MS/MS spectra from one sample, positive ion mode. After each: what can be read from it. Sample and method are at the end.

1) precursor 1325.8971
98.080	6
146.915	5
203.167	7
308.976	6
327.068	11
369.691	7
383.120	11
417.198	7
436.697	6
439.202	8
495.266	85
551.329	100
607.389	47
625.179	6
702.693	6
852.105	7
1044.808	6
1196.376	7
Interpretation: Composition C84H127O8P2+; not identified further. This ion alone may not settle the call. Some main peaks are unassigned, so the spectrum may be mixed. Observed at 3530 s.

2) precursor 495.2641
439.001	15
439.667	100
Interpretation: Composition C30H40O4P+; not identified further. This scan alone may not settle the call. Some main peaks are unassigned, so the spectrum may be mixed. Observed at 3528 s.

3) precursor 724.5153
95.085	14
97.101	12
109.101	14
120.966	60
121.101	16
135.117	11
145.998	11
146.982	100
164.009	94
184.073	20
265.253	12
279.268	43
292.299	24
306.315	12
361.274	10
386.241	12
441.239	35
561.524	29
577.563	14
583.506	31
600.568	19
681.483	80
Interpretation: Fragments with one fitting formula: 135.117 C10H15+, 121.101 C9H13+, 109.101 C8H13+, 97.101 C7H13+, 95.085 C7H11+. Observed at 3543 s.

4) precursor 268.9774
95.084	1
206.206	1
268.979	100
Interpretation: Likely inorganic or metal-containing ion. This scan alone may not settle the call. Confidence 0.78. Observed at 3525 s.

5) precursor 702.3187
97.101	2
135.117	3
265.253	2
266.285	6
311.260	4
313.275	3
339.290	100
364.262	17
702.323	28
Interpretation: Tentative formulas, best first: C31H54NNaO13P+, score 0.10. Observed at 3571 s.

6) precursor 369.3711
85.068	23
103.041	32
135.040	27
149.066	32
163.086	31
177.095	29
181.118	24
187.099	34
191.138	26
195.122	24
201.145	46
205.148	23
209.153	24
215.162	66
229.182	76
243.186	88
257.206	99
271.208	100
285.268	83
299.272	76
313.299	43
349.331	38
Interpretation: Tentative composition C24H49O2+. Some main peaks are unassigned, so the spectrum may be mixed. Observed at 3479 s.

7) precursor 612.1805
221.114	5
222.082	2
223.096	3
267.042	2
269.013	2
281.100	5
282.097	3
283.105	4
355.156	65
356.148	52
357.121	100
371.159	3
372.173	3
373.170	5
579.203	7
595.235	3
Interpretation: Likely siloxane background ion. This scan alone may not settle the call. Confidence 0.93. Observed at 3517 s.

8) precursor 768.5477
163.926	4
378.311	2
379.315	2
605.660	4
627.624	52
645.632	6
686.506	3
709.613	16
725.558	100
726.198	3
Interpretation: Composition C41H80NNaO8P+; not identified further. This scan alone may not settle the call. Some main peaks are unassigned, so the spectrum may be mixed. Observed at 3531 s.

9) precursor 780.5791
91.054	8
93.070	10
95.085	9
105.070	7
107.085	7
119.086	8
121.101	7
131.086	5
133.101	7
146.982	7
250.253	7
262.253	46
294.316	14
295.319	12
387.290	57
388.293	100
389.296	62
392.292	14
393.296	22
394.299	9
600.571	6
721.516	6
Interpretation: Composition C45H81NO7P+; not identified further. The selected precursor is its M+2 isotope peak. Confidence 0.91. Observed at 3497 s.

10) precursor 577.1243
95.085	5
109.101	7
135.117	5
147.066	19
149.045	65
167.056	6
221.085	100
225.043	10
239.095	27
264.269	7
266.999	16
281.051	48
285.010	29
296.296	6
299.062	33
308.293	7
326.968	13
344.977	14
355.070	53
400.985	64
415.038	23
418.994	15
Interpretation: Fragments with one fitting formula: 135.117 C10H15+, 109.101 C8H13+, 95.085 C7H11+. Observed at 3520 s.

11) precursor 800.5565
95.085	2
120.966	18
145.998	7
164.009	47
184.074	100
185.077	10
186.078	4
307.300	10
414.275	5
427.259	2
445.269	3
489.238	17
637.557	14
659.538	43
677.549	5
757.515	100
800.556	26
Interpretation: Tentative composition C45H80NNaO7P+. Class: Glycerophospholipids. Confidence 0.74. Observed at 3508 s.
Peak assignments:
  145.998: C2H6NNaO3P+
  164.009: C2H8NNaO4P+
  307.300: C21H39O+
  414.275: C20H42NNaO4P+
  489.238: C25H39NaO6P+
  637.557: C43H73O3+
  659.538: C43H72NaO3+
  757.515: C43H75NaO7P+ (C2H5N lost)
  800.556: C45H80NNaO7P+ precursor

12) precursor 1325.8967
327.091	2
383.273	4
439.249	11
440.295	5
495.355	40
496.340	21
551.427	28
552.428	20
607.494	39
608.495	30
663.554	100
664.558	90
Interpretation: Tentative composition C84H127O8P2+. This ion alone may not settle the call. Some main peaks are unassigned, so the spectrum may be mixed. Observed at 3530 s.

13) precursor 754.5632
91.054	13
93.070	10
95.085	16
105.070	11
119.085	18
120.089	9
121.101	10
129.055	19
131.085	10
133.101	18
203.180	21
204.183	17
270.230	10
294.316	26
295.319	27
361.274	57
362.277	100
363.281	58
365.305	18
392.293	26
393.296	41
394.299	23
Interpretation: Fragments with one fitting formula: 133.101 C10H13+, 131.085 C10H11+, 129.055 C6H9O3+, 121.101 C9H13+, 119.085 C9H11+, 105.070 C8H9+, 95.085 C7H11+, 93.070 C7H9+, 91.054 C7H7+. Observed at 3501 s.

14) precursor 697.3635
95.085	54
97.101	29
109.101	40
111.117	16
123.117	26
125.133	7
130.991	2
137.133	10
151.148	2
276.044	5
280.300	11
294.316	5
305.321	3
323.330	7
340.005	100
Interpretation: Fragments with one fitting formula: 137.133 C10H17+, 125.133 C9H17+, 123.117 C9H15+, 111.117 C8H15+, 109.101 C8H13+, 97.101 C7H13+, 95.085 C7H11+. Observed at 3557 s.

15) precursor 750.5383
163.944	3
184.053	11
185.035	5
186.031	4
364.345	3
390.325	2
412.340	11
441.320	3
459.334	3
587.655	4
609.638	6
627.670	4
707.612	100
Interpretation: Composition C41H78NNaO7P+; not identified further. This ion alone may not settle the call. Some main peaks are unassigned, so the spectrum may be mixed. Observed at 3475 s.

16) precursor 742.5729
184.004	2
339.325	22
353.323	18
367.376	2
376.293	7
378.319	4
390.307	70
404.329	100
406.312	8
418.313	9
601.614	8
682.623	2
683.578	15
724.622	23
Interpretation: Probably PC 34:1, C42H82NO8P, as [M+H-H2O]+. Confidence 0.71. Observed at 3553 s.
Peak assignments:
  339.325: C22H43O2+
  404.329: C22H47NO3P+
  406.312: C28H40NO+

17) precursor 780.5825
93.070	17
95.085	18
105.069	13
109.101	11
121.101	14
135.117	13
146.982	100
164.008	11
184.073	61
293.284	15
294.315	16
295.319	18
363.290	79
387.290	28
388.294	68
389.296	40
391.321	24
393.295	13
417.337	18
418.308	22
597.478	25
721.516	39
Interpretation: Fragments with one fitting formula: 135.117 C10H15+, 121.101 C9H13+, 109.101 C8H13+, 105.069 C8H9+, 95.085 C7H11+, 93.070 C7H9+. Observed at 3562 s.

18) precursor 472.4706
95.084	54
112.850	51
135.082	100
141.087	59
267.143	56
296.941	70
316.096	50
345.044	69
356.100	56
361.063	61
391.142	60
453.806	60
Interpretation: Tentative composition C29H62NO3+. This scan alone may not settle the call. Observed at 3582 s.

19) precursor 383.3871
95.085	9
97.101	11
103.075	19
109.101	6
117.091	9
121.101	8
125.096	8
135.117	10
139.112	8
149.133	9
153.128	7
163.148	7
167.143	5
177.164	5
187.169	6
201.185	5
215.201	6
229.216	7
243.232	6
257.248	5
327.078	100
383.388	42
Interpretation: Likely formula C25H50O2 ([M+H]+, ion C25H51O2+). Observed at 3576 s.

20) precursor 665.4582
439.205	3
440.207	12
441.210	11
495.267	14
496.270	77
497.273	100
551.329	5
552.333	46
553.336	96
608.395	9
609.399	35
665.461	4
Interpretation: Tentative composition C42H64O4P+. The selected precursor is its M+2 isotope peak. Observed at 3521 s.

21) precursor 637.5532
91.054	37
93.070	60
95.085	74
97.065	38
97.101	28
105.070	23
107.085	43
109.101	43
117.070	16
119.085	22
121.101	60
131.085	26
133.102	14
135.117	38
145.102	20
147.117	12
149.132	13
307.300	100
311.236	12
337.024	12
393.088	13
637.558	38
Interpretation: Tentative composition C43H73O3+. Observed at 3506 s.
Peak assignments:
  91.054: C7H7+
  93.070: C7H9+
  95.085: C7H11+
  97.065: C6H9O+
  97.101: C7H13+
  105.070: C8H9+
  107.085: C8H11+
  109.101: C8H13+
  117.070: C9H9+
  119.085: C9H11+
  121.101: C9H13+
  131.085: C10H11+
  133.102: C10H13+
  135.117: C10H15+
  145.102: C11H13+
  147.117: C11H15+
  149.132: C11H17+
  307.300: C21H39O+
  311.236: C22H31O+
  637.558: C43H73O3+ precursor

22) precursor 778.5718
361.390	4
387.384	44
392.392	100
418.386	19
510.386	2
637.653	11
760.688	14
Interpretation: Composition C45H81NO7P+; not identified further. This scan alone may not settle the call. Observed at 3495 s.

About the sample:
Organism: Homo sapiens
MS platform: LTQ Orbitrap Velos
This injection: time: 12 hours; treatment: MERS-CoV delta4b mutant infection; method: lipidomics, positive mode; material: Calu-3 2B4 cells
Data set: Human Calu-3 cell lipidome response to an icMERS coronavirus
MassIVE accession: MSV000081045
